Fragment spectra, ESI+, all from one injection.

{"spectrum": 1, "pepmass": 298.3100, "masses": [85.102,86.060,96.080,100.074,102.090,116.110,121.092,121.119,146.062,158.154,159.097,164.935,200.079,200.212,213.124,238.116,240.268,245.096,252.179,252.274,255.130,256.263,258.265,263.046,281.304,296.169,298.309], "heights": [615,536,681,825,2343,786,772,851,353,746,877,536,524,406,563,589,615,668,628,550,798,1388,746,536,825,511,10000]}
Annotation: C19H40NO+; most likely C19H39NO as [M+H]+. No structure assigned. Retention time: 559 s.

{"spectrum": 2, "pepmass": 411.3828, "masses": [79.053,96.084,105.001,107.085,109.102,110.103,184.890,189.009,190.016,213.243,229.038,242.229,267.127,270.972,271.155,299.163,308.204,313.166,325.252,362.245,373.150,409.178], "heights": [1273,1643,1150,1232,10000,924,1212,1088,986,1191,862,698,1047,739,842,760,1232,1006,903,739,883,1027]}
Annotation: Best ion formula, uncertain: C26H51O3+. Retention time: 590 s.
Chance of each structure for C26H50O3 [M+H]+: 6-(oxiran-2-yl)hexyl octadecanoate, CCCCCCCCCCCCCCCCCC(=O)OCCCCCCC1CO1 0.08; octyl (Z,12R)-12-hydroxyoctadec-9-enoate, CCCCCCCCOC(=O)CCCCCCCC=CCC(O)CCCCCC 0.05; 2-ethylhexyl 8-(3-octyloxiran-2-yl)octanoate, CCCCCCCCC1OC1CCCCCCCC(=O)OCC(CC)CCCC 0.04; not listed 0.83
Fragment ions: m/z 109.102 C8H13+; m/z 107.085 C8H11+; m/z 79.053 C6H7+

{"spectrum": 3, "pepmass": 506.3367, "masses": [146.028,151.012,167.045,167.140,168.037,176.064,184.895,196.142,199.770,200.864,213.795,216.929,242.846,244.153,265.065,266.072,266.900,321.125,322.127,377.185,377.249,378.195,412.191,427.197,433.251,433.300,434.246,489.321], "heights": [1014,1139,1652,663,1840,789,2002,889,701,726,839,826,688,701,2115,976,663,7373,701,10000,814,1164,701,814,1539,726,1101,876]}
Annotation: Best ion formula, uncertain: C31H44N3O3+. Retention time: 592 s.
Fragment ions: m/z 434.246 C26H32N3O3+ (loss of C5H12); m/z 433.251 C27H33N2O3+ (loss of C4H11N); m/z 378.195 C23H26N2O3+•; m/z 377.249 C26H33O2+; m/z 377.185 C23H25N2O3+; m/z 321.125 C19H17N2O3+; m/z 167.045 C7H7N2O3+

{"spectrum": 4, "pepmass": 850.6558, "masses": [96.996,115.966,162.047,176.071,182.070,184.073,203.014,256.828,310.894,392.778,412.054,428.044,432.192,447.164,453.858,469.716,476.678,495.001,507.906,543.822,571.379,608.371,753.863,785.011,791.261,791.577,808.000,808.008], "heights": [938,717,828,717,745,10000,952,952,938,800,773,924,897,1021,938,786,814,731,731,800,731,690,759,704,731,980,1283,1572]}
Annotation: Best ion formula, uncertain: C50H91NO7P+. What was isolated is the M+2 isotope of that ion. Retention time: 556 s.

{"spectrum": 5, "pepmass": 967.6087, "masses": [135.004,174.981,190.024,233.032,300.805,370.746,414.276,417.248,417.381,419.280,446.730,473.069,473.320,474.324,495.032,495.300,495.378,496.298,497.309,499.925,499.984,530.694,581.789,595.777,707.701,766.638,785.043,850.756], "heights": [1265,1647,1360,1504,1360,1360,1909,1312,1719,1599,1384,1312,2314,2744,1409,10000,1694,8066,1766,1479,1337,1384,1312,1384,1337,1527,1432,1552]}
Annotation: Best ion formula, uncertain: C52H91N2O10S2+. Retention time: 585 s.
Fragment ions: m/z 707.701 C50H91O+; m/z 496.298 C37H38N+; m/z 233.032 C5H13O8S+; m/z 174.981 C4H3N2O4S+

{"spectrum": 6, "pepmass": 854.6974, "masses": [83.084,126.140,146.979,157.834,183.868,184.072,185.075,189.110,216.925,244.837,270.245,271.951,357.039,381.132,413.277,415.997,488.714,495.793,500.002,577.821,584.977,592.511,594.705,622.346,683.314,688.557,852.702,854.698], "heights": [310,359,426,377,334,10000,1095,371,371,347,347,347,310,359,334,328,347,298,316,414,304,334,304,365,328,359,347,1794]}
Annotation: Best ion formula, uncertain: C50H97NO7P+. Retention time: 586 s.
Fragment ions: m/z 854.698 C50H97NO7P+ precursor; m/z 184.072 C5H15NO4P+

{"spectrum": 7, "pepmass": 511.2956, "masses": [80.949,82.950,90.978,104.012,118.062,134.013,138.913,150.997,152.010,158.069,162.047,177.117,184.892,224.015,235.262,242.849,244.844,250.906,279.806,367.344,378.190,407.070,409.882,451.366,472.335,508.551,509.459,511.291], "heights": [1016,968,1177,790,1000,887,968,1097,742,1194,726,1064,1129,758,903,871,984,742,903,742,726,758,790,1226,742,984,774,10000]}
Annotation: Best ion formula, uncertain: C31H40N2NaO3+. Another ion of the same compound would help confirm this. Retention time: 590 s.

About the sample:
Organism: Homo sapiens
Instrument: maXis
Sample: method: C18 reversed-phase, positive ESI, maXis qTOF; material: mouth rinse
Dataset: Cross Sectional CF Sputum Samples
MassIVE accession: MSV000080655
